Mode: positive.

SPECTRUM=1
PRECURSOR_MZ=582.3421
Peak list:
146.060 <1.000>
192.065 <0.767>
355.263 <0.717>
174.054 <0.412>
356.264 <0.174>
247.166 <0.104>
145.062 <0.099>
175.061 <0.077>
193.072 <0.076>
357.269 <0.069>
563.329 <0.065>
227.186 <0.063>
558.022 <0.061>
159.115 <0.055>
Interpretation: Likely formula C34H47NO7 ([M+H]+, ion C34H48NO7+). Class: Steroids and steroid derivatives. A better scan would help confirm this. (p = 0.91). It comes off at 6.1 min.
Candidates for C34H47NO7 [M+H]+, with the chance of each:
- 0.15 CC(CCC(=O)O)C1CCC2C3C(O)CC4CC(OC(=O)CC5C(=O)Nc6ccccc65)CCC4(C)C3CC(O)C12C (in silico)
- 0.85 other
Fragment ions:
- 146.060 = C9H8NO+
- 175.061 = C7H11O5+
- 355.263 = C24H35O2+

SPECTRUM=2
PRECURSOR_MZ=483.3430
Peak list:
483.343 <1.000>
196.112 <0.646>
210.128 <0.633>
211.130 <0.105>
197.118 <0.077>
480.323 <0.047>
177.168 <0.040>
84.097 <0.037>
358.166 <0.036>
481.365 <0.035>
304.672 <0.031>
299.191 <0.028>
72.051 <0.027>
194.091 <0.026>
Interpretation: Tentative composition C29H48NaO4+. A better scan would help confirm this. It comes off at 6.1 min.

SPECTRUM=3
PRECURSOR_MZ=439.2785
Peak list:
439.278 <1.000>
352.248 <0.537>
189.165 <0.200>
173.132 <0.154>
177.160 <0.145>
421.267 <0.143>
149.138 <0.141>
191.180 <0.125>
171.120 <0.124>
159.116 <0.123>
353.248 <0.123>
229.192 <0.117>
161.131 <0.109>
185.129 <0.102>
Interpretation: Tentative composition C21H40N2NaO6+. A better scan would help confirm this. (p = 0.74). It comes off at 6.2 min.
Fragment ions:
- 173.132 = C13H17+
- 177.160 = C8H21N2O2+
- 185.129 = C9H17N2O2+
- 189.165 = C14H21+
- 191.180 = C14H23+
- 352.248 = C20H34NO4+
- 421.267 = C21H38N2NaO5+
- 439.278 = C21H40N2NaO6+ (precursor)

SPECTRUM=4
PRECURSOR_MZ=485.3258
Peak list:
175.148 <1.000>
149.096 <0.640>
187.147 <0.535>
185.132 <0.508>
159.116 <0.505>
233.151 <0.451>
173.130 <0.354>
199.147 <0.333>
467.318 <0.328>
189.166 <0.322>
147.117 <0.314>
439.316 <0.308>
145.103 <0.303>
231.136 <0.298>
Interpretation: Tentative composition C30H45O5+. A better scan would help confirm this. It comes off at 5.9 min.

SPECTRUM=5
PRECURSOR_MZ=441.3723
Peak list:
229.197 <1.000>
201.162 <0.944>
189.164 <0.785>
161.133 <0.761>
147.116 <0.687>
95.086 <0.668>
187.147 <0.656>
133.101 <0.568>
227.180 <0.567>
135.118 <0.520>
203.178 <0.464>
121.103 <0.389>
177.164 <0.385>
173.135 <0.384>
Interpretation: Composition C30H49O2+; not identified further. Class: Prenol lipids. (p = 1.00). It comes off at 7.2 min.
Fragment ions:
- 95.086 = C7H11+
- 133.101 = C10H13+
- 135.118 = C10H15+
- 147.116 = C11H15+
- 161.133 = C12H17+
- 177.164 = C13H21+
- 189.164 = C14H21+
- 227.180 = C17H23+

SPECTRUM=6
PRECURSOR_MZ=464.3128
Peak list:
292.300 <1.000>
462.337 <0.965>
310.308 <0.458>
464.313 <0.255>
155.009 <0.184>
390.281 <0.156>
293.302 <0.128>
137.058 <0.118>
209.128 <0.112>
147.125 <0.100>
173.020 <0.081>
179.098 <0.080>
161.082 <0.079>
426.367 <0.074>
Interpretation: A weak lead: LPE O-18:2, C23H46NO6P, [M+H]+. It comes off at 6.8 min.

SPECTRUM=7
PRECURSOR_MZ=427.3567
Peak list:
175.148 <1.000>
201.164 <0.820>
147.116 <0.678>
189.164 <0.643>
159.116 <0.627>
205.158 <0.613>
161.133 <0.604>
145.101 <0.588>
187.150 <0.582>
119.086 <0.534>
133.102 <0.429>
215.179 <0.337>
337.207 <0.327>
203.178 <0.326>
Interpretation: Tentative composition C29H47O2+. A better scan would help confirm this. It comes off at 6.7 min.

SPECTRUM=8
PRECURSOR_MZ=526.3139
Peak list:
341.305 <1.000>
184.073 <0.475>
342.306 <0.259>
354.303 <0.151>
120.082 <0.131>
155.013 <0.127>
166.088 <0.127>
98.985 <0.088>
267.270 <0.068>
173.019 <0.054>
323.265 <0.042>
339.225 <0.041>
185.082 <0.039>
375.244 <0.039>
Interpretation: Probably LPS 18:0, C24H48NO9P, as [M+H]+. (p = 0.76). It comes off at 7.0 min.
Fragment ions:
- 98.985 = H4O4P+
- 184.073 = C5H15NO4P+
- 267.270 = C18H35O+
- 341.305 = C21H41O3+

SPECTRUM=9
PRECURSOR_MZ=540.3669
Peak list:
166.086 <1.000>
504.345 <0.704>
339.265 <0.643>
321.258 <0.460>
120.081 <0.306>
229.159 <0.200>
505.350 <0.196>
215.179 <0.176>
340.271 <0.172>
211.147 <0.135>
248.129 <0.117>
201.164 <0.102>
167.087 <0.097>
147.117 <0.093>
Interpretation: [M+H]+ of C33H49NO5, probably Phe-DCA, CC(CCC(=O)NC(Cc1ccccc1)C(=O)O)C1CCC2C3CCC4CC(O)CCC4(C)C3CC(O)C12C. Class: Steroids and steroid derivatives. (p = 0.72). It comes off at 6.3 min.
Candidates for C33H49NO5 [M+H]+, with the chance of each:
- 0.72 Phe-DCA, CC(CCC(=O)NC(Cc1ccccc1)C(=O)O)C1CCC2C3CCC4CC(O)CCC4(C)C3CC(O)C12C
- 0.04 Phenylalanine conjugated chenodeoxycholic acid, CC(CCC(=O)NC(Cc1ccccc1)C(=O)O)C1CCC2C3C(O)CC4CC(O)CCC4(C)C3CCC12C
- 0.24 other
Fragment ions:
- 120.081 = C8H10N+ phenylalanine immonium
- 147.117 = C11H15+
- 166.086 = C9H12NO2+
- 201.164 = C15H21+
- 211.147 = C16H19+
- 215.179 = C16H23+
- 229.159 = C16H21O+
- 248.129 = C14H18NO3+
- 321.258 = C24H33+

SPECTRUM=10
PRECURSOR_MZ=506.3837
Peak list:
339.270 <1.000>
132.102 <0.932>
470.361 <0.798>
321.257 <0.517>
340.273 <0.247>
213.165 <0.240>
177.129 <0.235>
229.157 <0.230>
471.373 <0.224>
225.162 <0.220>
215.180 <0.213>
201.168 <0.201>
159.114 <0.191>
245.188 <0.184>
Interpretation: Composition C30H52NO5+; not identified further. A better scan would help confirm this. It comes off at 6.2 min.

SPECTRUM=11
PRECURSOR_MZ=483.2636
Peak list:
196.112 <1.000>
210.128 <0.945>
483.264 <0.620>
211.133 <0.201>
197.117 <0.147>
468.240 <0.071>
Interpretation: [M+H]+ of C31H34N2O3; best candidate, uncertain: CN(C)c1ccc(-c2ccc(CN(C(=O)C3CCCCC3)c3cccc(C=CC(=O)O)c3)cc2)cc1. (p = 0.70). It comes off at 6.0 min.
Candidates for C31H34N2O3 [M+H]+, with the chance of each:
- 0.70 CN(C)c1ccc(-c2ccc(CN(C(=O)C3CCCCC3)c3cccc(C=CC(=O)O)c3)cc2)cc1
- 0.04 CN(C)c1ccc(-c2ccc(CC3(C(=O)Nc4cccc(C=CC(=O)O)c4)CCCCC3)cc2)cc1
- 0.26 other
Fragment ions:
- 196.112 = C14H14N+
- 210.128 = C15H16N+
- 483.264 = C31H35N2O3+ (precursor)

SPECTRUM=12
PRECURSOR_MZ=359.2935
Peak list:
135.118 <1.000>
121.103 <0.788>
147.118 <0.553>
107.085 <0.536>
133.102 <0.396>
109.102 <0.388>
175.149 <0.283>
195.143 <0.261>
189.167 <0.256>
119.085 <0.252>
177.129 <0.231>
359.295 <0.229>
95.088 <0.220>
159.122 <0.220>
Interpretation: Composition C24H39O2+; not identified further. A better scan would help confirm this. It comes off at 6.9 min.

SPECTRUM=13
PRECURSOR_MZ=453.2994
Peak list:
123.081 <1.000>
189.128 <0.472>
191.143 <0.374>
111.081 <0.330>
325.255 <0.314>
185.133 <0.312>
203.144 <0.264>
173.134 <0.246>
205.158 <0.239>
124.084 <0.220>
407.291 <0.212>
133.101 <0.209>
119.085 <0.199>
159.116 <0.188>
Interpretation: Likely formula C29H40O4 ([M+H]+, ion C29H41O4+). (p = 0.82). It comes off at 6.3 min.
Fragment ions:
- 111.081 = C7H11O+
- 119.085 = C9H11+
- 123.081 = C8H11O+
- 133.101 = C10H13+
- 173.134 = C13H17+
- 185.133 = C14H17+
- 189.128 = C13H17O+
- 191.143 = C13H19O+
- 203.144 = C14H19O+
- 205.158 = C14H21O+

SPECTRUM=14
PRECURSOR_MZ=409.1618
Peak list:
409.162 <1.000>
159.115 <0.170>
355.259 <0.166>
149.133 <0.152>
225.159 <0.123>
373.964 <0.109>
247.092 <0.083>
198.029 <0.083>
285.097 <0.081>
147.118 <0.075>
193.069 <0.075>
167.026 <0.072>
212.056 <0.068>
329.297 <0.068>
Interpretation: Tentative composition C22H26NaO6+. A better scan would help confirm this. It comes off at 5.8 min.

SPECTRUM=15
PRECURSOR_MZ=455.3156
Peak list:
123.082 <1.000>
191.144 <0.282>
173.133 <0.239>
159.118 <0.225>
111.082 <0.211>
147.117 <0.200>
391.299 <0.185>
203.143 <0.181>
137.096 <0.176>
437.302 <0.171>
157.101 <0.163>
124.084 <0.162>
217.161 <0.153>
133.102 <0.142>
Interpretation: Likely formula C29H42O4 ([M+H]+, ion C29H43O4+). It comes off at 6.3 min.

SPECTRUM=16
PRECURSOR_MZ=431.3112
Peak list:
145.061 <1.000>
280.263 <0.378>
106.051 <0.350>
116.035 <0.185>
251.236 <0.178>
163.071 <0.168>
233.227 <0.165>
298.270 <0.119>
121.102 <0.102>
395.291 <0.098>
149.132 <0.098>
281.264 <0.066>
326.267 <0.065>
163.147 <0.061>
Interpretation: [M+H]+ of C22H42N2O6; a weak lead is N-3-hydroxy-13-methyl-hexadecanoyl glycyl-serine, CC(C)CCCCCCCCCCCC(O)CC(=O)NCC(=O)NC(CO)C(=O)O or something close to it. Class: Carboxylic acids and derivatives. (p = 0.64). It comes off at 6.5 min.
Candidates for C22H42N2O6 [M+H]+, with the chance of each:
- 0.64 N-3-hydroxy-13-methyl-hexadecanoyl glycyl-serine, CC(C)CCCCCCCCCCCC(O)CC(=O)NCC(=O)NC(CO)C(=O)O
- 0.04 CCCCCCCCCCCCCCC(O)CC(=O)NCC(=O)NC(CO)C(=O)O (in silico)
- 0.32 other
Fragment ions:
- 106.051 = C3H8NO3+
- 116.035 = C4H6NO3+
- 145.061 = C5H9N2O3+
- 149.132 = C11H17+
- 163.071 = C5H11N2O4+
- 233.227 = C17H29+
- 251.236 = C17H31O+
- 280.263 = C18H34NO+
- 395.291 = C22H39N2O4+

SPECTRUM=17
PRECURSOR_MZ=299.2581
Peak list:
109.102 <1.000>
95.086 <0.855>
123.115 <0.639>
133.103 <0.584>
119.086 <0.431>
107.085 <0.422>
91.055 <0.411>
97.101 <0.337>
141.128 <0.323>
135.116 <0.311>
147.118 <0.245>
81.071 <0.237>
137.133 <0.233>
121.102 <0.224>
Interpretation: Likely formula C18H34O3 ([M+H]+, ion C18H35O3+). A better scan would help confirm this. (p = 0.73). It comes off at 7.2 min.
Fragment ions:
- 81.071 = C6H9+
- 91.055 = C7H7+
- 95.086 = C7H11+
- 97.101 = C7H13+
- 109.102 = C8H13+
- 119.086 = C9H11+
- 121.102 = C9H13+
- 137.133 = C10H17+
- 141.128 = C9H17O+
- 147.118 = C11H15+

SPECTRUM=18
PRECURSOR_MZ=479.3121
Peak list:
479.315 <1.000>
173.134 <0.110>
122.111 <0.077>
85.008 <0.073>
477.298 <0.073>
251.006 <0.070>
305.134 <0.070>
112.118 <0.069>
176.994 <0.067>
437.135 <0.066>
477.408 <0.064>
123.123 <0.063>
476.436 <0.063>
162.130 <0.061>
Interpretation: Tentative composition C29H44NaO4+. A better scan would help confirm this. It comes off at 6.4 min.

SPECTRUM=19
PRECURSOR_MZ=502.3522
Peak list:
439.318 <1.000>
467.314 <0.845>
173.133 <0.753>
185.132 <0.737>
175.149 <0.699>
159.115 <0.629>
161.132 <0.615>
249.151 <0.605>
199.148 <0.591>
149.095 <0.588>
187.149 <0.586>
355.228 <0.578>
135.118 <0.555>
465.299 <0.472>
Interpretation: Composition C30H48NO5+; not identified further. Class: Prenol lipids. A better scan would help confirm this. (p = 0.94). It comes off at 5.9 min.
Fragment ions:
- 161.132 = C12H17+
- 173.133 = C13H17+
- 175.149 = C13H19+
- 187.149 = C14H19+
- 199.148 = C15H19+
- 249.151 = C18H19N+•
- 355.228 = C23H31O3+
- 467.314 = C30H43O4+

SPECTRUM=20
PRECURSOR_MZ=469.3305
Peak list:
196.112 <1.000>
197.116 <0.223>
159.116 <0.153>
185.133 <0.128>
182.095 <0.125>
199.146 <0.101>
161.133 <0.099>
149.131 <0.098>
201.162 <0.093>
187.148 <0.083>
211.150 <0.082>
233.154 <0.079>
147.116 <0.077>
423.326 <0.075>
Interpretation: Composition C30H45O4+; not identified further. A better scan would help confirm this. Some main peaks are unassigned, so the spectrum may be mixed. It comes off at 5.7 min.

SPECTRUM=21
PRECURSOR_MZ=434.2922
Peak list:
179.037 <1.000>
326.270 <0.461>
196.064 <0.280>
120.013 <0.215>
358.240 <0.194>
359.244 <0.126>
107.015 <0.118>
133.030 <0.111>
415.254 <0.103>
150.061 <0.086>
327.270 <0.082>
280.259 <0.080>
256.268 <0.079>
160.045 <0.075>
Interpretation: [M+H]+ of C22H43NO5S; a weak lead is CCCCCCCCCCCCCCCC(=O)NC(CSCC(O)CO)C(=O)O or something close to it. Class: Carboxylic acids and derivatives. A better scan would help confirm this. (p = 0.61). It comes off at 6.9 min.
Candidates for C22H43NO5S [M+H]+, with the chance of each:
- 0.61 CCCCCCCCCCCCCCCC(=O)NC(CSCC(O)CO)C(=O)O
- 0.04 CCCCCCCCCCCCCCCC(=O)NC(CSC(CO)CO)C(=O)O
- 0.35 other
Fragment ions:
- 107.015 = C3H7O2S+
- 179.037 = C6H11O4S+
- 196.064 = C6H14NO4S+
- 326.270 = C19H36NO3+
- 358.240 = C19H36NO3S+

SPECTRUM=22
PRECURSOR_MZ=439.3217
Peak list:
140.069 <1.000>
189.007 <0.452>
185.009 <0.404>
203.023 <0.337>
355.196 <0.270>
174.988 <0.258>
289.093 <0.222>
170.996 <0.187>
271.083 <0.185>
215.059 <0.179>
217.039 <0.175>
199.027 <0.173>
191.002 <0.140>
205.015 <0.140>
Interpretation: Tentative composition C29H43O3+. A better scan would help confirm this. Some main peaks are unassigned, so the spectrum may be mixed. It comes off at 7.0 min.

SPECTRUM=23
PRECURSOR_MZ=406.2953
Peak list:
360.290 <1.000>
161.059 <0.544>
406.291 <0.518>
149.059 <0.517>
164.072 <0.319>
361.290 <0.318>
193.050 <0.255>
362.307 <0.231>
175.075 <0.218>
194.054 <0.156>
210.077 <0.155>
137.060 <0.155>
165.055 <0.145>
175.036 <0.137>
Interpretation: Losses from the precursor: CO2 to 362.307, CH2O2 to 360.290. Ranked ion formulas (unconfirmed): C24H40NO4+ (51% of fragment height). The first would be C24H39NO4 as [M+H]+. Assuming C24H40NO4+: main product ions: 362.307 C23H40NO2+, 360.290 C23H38NO2+, 210.077 C10H12NO4+, 193.050 C10H9O4+, 175.075 C11H11O2+, 165.055 C9H9O3+, 161.059 C10H9O2+, 149.059 C9H9O2+, 137.060 C8H9O2+. It comes off at 6.0 min.

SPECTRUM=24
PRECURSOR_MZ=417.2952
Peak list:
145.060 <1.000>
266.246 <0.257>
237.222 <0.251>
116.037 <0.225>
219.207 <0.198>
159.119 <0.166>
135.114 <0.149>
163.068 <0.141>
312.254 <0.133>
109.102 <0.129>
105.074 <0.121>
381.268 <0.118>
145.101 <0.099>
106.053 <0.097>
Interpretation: Likely formula C21H40N2O6 ([M+H]+, ion C21H41N2O6+). A better scan would help confirm this. (p = 0.81). It comes off at 6.2 min.
Candidates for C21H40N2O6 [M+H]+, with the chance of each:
- 0.12 CCCCCCCCCCCCCC(O)CC(=O)NCC(=O)NC(CO)C(=O)O (in silico)
- 0.05 CC(C)CCCCCCCCCCC(O)CC(=O)NCC(=O)NC(CO)C(=O)O (in silico)
- 0.83 other
Fragment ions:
- 109.102 = C8H13+
- 116.037 = C7H4N2+•
- 145.060 = C5H9N2O3+
- 145.101 = C11H13+
- 219.207 = C11H27N2O2+
- 237.222 = C16H29O+
- 312.254 = C18H34NO3+

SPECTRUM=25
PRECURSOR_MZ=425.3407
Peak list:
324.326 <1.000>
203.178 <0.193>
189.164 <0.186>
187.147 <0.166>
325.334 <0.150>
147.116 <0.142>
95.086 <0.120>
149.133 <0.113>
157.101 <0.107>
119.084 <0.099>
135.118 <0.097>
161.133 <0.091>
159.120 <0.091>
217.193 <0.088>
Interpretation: Tentative composition C29H45O2+. A better scan would help confirm this. Some main peaks are unassigned, so the spectrum may be mixed. It comes off at 7.1 min.

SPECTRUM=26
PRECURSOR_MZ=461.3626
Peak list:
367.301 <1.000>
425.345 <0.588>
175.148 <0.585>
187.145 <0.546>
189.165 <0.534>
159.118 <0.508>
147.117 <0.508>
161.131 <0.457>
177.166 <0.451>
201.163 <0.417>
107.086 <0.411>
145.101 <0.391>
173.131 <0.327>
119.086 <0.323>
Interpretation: Tentative composition C29H49O4+. Another ion of the same compound would help confirm this. It comes off at 6.1 min.

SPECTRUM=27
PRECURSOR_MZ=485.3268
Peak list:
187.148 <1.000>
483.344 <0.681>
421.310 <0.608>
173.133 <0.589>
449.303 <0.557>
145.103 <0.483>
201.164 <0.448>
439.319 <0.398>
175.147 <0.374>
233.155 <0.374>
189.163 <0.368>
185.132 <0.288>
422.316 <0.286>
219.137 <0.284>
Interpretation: Composition C30H45O5+; not identified further. It comes off at 6.5 min.

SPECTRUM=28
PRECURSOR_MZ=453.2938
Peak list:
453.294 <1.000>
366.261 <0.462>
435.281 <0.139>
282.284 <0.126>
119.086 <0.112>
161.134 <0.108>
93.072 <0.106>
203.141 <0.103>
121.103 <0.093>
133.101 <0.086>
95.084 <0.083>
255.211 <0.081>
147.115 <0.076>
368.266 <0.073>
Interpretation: [M+Na]+ of C22H42N2O6; a weak lead is N-3-hydroxy-13-methyl-hexadecanoyl glycyl-serine, CC(C)CCCCCCCCCCCC(O)CC(=O)NCC(=O)NC(CO)C(=O)O or something close to it. Another ion of the same compound would help confirm this. (p = 0.59). It comes off at 6.5 min.
Fragment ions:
- 119.086 = C9H11+
- 133.101 = C10H13+
- 203.141 = C12H20NaO+
- 255.211 = C19H27+
- 366.261 = C19H37NNaO4+
- 453.294 = C22H42N2NaO6+ (precursor)

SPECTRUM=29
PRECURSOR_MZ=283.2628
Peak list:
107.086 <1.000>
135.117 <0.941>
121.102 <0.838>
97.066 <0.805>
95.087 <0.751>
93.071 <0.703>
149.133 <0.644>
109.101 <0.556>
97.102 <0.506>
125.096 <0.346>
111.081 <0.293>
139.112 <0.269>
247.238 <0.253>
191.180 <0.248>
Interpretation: Likely formula C18H34O2 ([M+H]+, ion C18H35O2+). Class: Fatty Acyls. (p = 0.87). It comes off at 7.1 min.
Fragment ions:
- 97.066 = C6H9O+
- 97.102 = C7H13+
- 107.086 = C8H11+
- 109.101 = C8H13+
- 111.081 = C7H11O+
- 121.102 = C9H13+
- 125.096 = C8H13O+
- 135.117 = C10H15+
- 139.112 = C9H15O+
- 149.133 = C11H17+

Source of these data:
Species: Mus musculus
MS platform: impact
Study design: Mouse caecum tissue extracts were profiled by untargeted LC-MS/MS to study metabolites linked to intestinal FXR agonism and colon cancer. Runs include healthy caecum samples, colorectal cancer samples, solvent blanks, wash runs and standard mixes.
This injection: health: healthy; material: caecum tissue; extract: methanol-water (1:1); method: C18 RP-UHPLC, Bruker Maxis Impact, positive ESI
Project: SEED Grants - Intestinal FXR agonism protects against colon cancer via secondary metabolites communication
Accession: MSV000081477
